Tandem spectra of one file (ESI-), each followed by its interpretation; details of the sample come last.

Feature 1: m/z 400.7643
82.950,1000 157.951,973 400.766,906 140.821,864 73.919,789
Reads as inorganic or metal-containing ion. RT = 10 s Energy setting: 30.

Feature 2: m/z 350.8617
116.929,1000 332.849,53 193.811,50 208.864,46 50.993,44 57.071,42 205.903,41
Reads as inorganic or metal-containing ion. RT = 10 s Energy setting: 30.

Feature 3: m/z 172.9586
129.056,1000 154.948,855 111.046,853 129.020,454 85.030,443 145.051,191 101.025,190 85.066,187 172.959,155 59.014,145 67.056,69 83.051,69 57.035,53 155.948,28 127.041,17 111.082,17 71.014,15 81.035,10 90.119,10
Precursor loses H2O to 154.948. The spectrum may be mixed. RT = 10 s Energy setting: 30.

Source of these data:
Mass spectrometer: Thermo Orbitrap Exploris 120
Study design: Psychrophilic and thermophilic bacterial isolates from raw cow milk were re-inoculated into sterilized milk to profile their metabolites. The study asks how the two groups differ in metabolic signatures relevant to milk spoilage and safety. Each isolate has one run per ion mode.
This injection: method: negative ion mode; group: psychrophile; strain: isolate A40; treatment: psychrophilic isolate inoculated, 6.5 C for 10 days; material: sterilized milk culture
Project: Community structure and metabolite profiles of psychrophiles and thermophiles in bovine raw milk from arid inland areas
